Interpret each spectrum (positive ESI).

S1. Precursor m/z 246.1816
[72.080,13][C4H10N+] [84.044,20][C4H6NO+] [84.081,37][C5H10N+] [87.032,19] [112.077,14] [112.113,18][C7H14N+] [114.093,15][C6H12NO+] [131.057,33] [142.086,20][C7H12NO2+] [150.091,16][C9H12NO+ (loss of C2H12N2O2)] [168.103,47][C9H14NO2+ (loss of C2H10N2O)] [178.087,13] [184.097,20] [186.113,100][C9H16NO3+ (loss of C2H8N2)] [212.090,13] [214.107,25] [229.155,21][C11H21N2O3+ (loss of NH3)] [232.118,38]
ID: Best ion formula, uncertain: C11H24N3O3+. This spectrum alone may not be enough to confirm it. Elutes at 0.3 min.

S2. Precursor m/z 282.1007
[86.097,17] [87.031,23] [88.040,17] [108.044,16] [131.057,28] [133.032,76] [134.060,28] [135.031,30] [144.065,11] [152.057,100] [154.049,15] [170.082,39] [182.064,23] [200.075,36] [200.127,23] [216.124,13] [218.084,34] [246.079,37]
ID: Precursor loses 2 H2O to 246.079, CH2O2 + H2O to 218.084. Fragments with one fitting formula: 144.065 C6H10NO3+, 135.031 C5H3N4O+, 88.040 C3H6NO2+, 86.097 C5H12N+. Often a marker: 86.097 (leucine or isoleucine immonium); isomers are possible. Elutes at 0.4 min.

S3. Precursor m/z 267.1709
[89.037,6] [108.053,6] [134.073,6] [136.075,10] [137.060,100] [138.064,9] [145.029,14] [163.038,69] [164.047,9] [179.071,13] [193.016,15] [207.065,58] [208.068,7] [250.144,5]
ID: Best ion formula, uncertain: C14H23N2O3+. Much of the strong signal is not assigned to this ion. Elutes at 0.9 min.

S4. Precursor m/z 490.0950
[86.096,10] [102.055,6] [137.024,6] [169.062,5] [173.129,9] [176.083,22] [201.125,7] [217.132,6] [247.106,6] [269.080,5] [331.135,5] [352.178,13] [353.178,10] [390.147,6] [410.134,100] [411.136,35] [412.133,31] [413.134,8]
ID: Best ion formula, uncertain: C19H22ClN5NaO5S+. This ion alone may not settle the call. Elutes at 2.8 min.

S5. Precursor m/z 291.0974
[118.066,8][C8H8N+] [130.065,62][C9H8N+] [132.082,43][C9H10N+] [142.066,11][C10H8N+] [146.060,32][C9H8NO+] [157.076,21][C10H9N2+] [158.086,9] [159.092,100][C10H11N2+] [160.094,13] [169.077,7][C11H9N2+] [170.060,31][C11H8NO+] [183.094,10] [185.072,53][C11H9N2O+] [186.076,11] [188.071,31][C11H10NO2+] [200.068,7] [201.104,10] [227.080,27][C10H13NO5+•]
ID: Tentatively Malonyltryptophan, O=C(O)CC(=O)NC(Cc1c[nH]c2ccccc12)C(=O)O (C14H14N2O5, [M+H]+). Class: Carboxylic acids and derivatives. Elutes at 3.0 min.
Structure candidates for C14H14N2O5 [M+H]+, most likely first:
  66% Malonyltryptophan, O=C(O)CC(=O)NC(Cc1c[nH]c2ccccc12)C(=O)O
  34% none of these

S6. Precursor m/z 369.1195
[110.072,5] [117.034,5][C8H5O+] [137.059,4] [145.027,15] [149.060,15][C9H9O2+] [163.040,5][C9H7O3+] [177.054,100][C10H9O3+] [178.060,9] [235.031,3]
ID: Tentatively 3-O-Feruloylquinic acid, COc1cc(C=CC(=O)OC2CC(O)(C(=O)O)CC(O)C2O)ccc1O (C17H20O9, [M+H]+). Elutes at 3.1 min.
Structure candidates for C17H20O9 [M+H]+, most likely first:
  67% 3-O-Feruloylquinic acid, COc1cc(C=CC(=O)OC2CC(O)(C(=O)O)CC(O)C2O)ccc1O
  8% COc1ccc(C=CC(=O)OC2CC(O)(C(=O)O)CC(O)C2O)cc1O
  4% 4-Feruloylquinic acid, COc1cc(C=CC(=O)OC2C(O)CC(O)(C(=O)O)CC2O)ccc1O
  21% none of these

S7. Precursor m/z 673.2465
[158.997,2] [203.053,67][C6H12NaO6+] [204.056,4] [397.161,2] [415.173,3][C21H28NaO7+] [449.197,14][C27H29O6+] [450.197,5] [493.183,21][C26H30NaO8+] [494.187,7] [495.184,3] [511.192,9] [512.195,2] [569.171,2] [611.246,2] [629.258,16][C31H42NaO12+ (loss of CO2)] [630.258,5] [673.247,100][C32H42NaO14+ (precursor)]
ID: [M+Na]+ of C32H42O14; a weak lead is CC1(C)OC2CC(=O)OCC23C1CC(=O)C1(C)C3CCC(C)(C(OC2OC(CO)C(O)C(O)C2O)c2ccoc2)C12OC2C(=O)O or something close to it. Elutes at 3.2 min.
Structure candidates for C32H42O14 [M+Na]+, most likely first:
  56% CC1(C)OC2CC(=O)OCC23C1CC(=O)C1(C)C3CCC(C)(C(OC2OC(CO)C(O)C(O)C2O)c2ccoc2)C12OC2C(=O)O
  5% Ichangin 4-glucoside, CC(C)(O)C1CC(=O)C2(C)C(CCC3(C)C(c4ccoc4)OC(=O)C4OC432)C12COC(=O)CC2OC1OC(CO)C(O)C(O)C1O
  39% none of these

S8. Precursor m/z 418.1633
[113.024,2] [116.062,4] [151.031,4][C9H8Cl+] [168.058,100][C9H11ClN+] [169.060,11] [170.055,26] [186.069,13][C9H13ClNO+] [188.066,3] [210.067,4] [242.132,2] [326.078,3] [362.101,6][C15H21ClNO7+ (loss of C4H8)] [364.096,3] [418.164,3][C19H29ClNO7+ (precursor)]
ID: [M+H]+ of C19H28ClNO7; probably CC(NC(C)(C)C)C(OC1OC(C(=O)O)C(O)C(O)C1O)c1cccc(Cl)c1 or a near isomer. Elutes at 3.2 min.
Structure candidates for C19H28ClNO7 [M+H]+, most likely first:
  74% CC(NC(C)(C)C)C(OC1OC(C(=O)O)C(O)C(O)C1O)c1cccc(Cl)c1
  5% CC(C(O)c1cccc(Cl)c1)N(C1OC(C(=O)O)C(O)C(O)C1O)C(C)(C)C
  21% none of these

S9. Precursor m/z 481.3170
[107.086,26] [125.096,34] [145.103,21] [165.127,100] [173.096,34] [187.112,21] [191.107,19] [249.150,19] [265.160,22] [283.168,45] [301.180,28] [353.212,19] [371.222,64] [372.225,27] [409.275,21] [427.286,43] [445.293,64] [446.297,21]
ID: [M+H]+ of C27H44O7; probably Ecdysterone, CC(C)(O)CCC(O)C(C)(O)C1CCC2(O)C3=CC(=O)C4CC(O)C(O)CC4(C)C3CCC12C or a near isomer. Elutes at 3.4 min.

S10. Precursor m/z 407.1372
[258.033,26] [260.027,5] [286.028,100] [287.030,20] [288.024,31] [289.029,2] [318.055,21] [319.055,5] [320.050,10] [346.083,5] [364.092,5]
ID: [M+H]+ of C20H23ClN2O5: Amlodipine metabolite M9, CCOC(=O)c1c(COCCN)nc(C)c(C(=O)OC)c1-c1ccccc1Cl. Much of the strong signal is not assigned to this ion. Elutes at 4.1 min.

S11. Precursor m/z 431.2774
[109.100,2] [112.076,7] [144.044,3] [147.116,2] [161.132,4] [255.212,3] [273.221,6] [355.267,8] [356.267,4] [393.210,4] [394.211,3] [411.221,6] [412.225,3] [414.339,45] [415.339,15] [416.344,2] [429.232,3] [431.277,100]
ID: Ion formula C24H40NaO5+; adduct and structure open. A better scan would help confirm this. Elutes at 4.5 min.

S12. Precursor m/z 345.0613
[137.024,3] [148.077,2] [181.015,2] [244.037,2] [245.045,2] [256.035,4] [257.051,2] [273.042,8] [274.045,3] [284.029,3] [301.033,3] [302.043,6] [329.029,7][C16H9O8+ (loss of CH4)] [330.038,100][C16H10O8+•] [331.042,16] [345.061,57][C17H13O8+ (precursor)]
ID: C17H13O8+; most likely C17H12O8 as [M+H]+. No structure assigned. A better scan would help confirm this. Elutes at 4.7 min.

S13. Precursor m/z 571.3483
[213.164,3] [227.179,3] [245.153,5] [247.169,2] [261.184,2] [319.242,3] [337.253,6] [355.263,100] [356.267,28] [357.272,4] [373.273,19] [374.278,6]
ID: Ion formula C30H51O10+; adduct and structure open. Much of the strong signal is not assigned to this ion. Elutes at 4.7 min.

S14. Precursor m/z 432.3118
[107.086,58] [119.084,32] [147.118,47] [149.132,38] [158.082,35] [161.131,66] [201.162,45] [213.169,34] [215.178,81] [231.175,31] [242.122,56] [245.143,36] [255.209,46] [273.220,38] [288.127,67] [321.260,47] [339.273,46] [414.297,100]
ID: Ion formula C26H42NO4+; adduct and structure open. Elutes at 4.7 min.

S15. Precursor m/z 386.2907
[81.071,6][C6H9+] [83.087,10][C6H11+] [85.027,8] [95.086,71][C7H11+] [96.089,9] [97.101,8][C7H13+] [109.101,45][C8H13+] [123.117,11][C9H15+] [129.076,4] [144.102,18][C7H14NO2+] [165.164,29][C12H21+] [183.174,37][C12H23O+] [184.179,5] [229.110,11] [230.115,8] [231.127,5] [356.089,4] [386.290,100][C21H40NO5+ (precursor)]
ID: C21H40NO5+; most likely C21H39NO5 as [M+H]+. No structure assigned. Elutes at 5.2 min.

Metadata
Sample origin: Homo sapiens
Acquired on: maXis
Preparation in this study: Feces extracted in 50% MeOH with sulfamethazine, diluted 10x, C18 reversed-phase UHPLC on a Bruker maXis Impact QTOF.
This injection: treatment: no buffer; extract: 50% methanol; clinical group: HIV infection with opioid and methamphetamine addiction; material: feces; method: C18 RP-UHPLC, Bruker maXis Impact
Dataset: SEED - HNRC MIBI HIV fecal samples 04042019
Tags: CMI, SEED, HIV, fecal, Human
